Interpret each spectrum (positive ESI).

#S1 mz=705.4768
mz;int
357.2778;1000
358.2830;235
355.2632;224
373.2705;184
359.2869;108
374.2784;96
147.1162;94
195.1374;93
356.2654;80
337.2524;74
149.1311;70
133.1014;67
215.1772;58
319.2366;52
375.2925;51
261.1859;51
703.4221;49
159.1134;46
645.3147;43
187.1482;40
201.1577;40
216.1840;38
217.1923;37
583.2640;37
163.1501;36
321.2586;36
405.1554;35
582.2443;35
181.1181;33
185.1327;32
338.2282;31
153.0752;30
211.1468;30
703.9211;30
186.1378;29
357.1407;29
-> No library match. No formula scored well. By mass alone: 147.1162 C11H15+, 133.1014 C10H13+. RT 323 s.

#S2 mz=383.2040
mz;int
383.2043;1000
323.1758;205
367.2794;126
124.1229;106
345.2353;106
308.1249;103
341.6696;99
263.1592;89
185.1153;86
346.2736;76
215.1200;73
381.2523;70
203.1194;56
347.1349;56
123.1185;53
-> Ion formula probably C18H32NaO7+. A better scan would help confirm this. RT 323 s.

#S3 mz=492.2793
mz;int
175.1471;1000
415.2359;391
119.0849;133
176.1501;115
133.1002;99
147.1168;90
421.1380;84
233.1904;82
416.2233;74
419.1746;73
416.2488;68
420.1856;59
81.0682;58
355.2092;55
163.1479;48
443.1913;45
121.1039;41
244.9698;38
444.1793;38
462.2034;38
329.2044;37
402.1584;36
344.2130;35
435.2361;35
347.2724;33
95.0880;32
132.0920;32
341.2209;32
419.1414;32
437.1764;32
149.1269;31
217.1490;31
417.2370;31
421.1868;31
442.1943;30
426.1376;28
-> Likely formula C23H38O10 ([M+NH4]+, ion C23H42NO10+). Class: Carboxylic acids and derivatives. RT 324 s.
Peaks: 420.1856 = C18H30NO10+ (loss of C5H12); 416.2488 = C17H38NO10+ (loss of C6H4); 355.2092 = C19H31O6+; 233.1904 = C16H25O+; 175.1471 = C13H19+; 163.1479 = C12H19+; 147.1168 = C11H15+; 133.1002 = C10H13+; 119.0849 = C9H11+
Candidates for C23H38O10 [M+NH4]+, with the chance of each: (4,6,7,9-tetraacetyloxy-5-propyldecan-2-yl) acetate, CCCC(C(CC(C)OC(C)=O)OC(C)=O)C(OC(C)=O)C(CC(C)OC(C)=O)OC(C)=O: 0.09; CCCC(CC(CC(CC(CC(C)OC(C)=O)OC(C)=O)OC(C)=O)OC(C)=O)OC(C)=O (in silico): 0.05; something else: 0.86

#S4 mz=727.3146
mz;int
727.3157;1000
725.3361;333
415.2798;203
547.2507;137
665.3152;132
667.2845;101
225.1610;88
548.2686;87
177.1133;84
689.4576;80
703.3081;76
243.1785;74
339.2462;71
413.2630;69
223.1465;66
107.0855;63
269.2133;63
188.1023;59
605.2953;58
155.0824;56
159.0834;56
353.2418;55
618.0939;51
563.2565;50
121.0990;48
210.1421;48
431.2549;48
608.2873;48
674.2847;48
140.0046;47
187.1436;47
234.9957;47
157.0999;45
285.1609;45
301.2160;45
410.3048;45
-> Ion formula probably C33H52NaO16+. A better scan would help confirm this. RT 324 s.

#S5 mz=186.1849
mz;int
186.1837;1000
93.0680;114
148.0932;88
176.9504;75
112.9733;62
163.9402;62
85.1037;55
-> Composition C11H24NO+; not identified further. A better scan would help confirm this. RT 326 s.

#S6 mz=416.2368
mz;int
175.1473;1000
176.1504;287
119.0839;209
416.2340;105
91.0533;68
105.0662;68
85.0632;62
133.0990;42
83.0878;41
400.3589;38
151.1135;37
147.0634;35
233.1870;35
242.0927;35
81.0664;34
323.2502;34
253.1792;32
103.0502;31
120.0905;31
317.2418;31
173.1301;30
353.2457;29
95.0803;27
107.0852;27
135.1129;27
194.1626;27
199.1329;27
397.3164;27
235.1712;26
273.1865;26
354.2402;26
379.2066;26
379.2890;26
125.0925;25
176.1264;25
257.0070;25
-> Ion formula probably C23H34N3O2S+. A better scan would help confirm this. RT 326 s.
Peaks: 416.2340 = C23H34N3O2S+ (precursor); 175.1473 = C13H19+; 105.0662 = C3H9N2O2+; 91.0533 = C7H7+
Candidates for C23H33N3O2S [M+H]+, with the chance of each: Cc1cc(C(C)(C)C)cc(C)c1CN1CCN(c2ccc(S(N)(=O)=O)cc2)CC1: 0.10; something else: 0.90

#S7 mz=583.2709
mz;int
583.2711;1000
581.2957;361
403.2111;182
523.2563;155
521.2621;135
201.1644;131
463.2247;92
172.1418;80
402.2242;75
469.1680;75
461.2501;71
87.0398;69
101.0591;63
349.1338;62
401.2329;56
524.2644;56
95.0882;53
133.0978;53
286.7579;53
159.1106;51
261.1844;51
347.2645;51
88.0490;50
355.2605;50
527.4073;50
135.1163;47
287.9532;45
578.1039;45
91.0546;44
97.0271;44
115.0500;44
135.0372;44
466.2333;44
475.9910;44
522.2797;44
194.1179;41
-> Ion formula probably C27H44NaO12+. A better scan would help confirm this. RT 327 s.

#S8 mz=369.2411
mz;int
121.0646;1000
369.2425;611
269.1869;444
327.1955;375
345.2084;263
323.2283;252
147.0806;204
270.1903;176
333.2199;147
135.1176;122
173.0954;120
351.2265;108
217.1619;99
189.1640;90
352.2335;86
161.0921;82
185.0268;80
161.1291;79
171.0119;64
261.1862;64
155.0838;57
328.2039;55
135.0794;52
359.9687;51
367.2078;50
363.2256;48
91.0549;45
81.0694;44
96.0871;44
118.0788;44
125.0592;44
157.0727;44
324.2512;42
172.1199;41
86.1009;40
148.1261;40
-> Ion formula probably C24H33O3+. A better scan would help confirm this. RT 329 s.
Peaks: 369.2425 = C24H33O3+ (precursor); 333.2199 = C24H29O+ (loss of 2 H2O); 327.1955 = C21H27O3+ (loss of C3H6); 189.1640 = C14H21+; 173.0954 = C12H13O+; 147.0806 = C10H11O+; 135.0794 = C9H11O+; 125.0592 = C7H9O2+; 121.0646 = C8H9O+; 91.0549 = C7H7+; 81.0694 = C6H9+
Candidates for C24H32O3 [M+H]+, with the chance of each: CCC=CCOC1CC2C(CCC3(C)C(=O)CCC23)C2(C)C=CC(=O)C=C12: 0.08; CC12C=CC(=O)C=C1CCC1C2CCC2(C)C(OC3=CCCC3O)CCC12 (in silico): 0.04; C=CCC1CC2=CC(=O)C=CC2(C)C2CCC3(C)C(OC(C)=O)CCC3C12: 0.04; 3-Oxochola-1,4,6-trien-24-oic acid, CC(CCC(=O)O)C1CCC2C3C=CC4=CC(=O)C=CC4(C)C3CCC12C: 0.04; CC(C=CC(=O)O)C1CCC2C3CCC4=CC(=O)C=CC4(C)C3CCC12C: 0.04; something else: 0.76

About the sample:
Sample origin: Homo sapiens
MS platform: maXis impact HD
Sample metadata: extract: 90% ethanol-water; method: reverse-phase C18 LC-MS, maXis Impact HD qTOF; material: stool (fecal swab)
Data set: American Gut Phase 1 - Metabolomics
Accession: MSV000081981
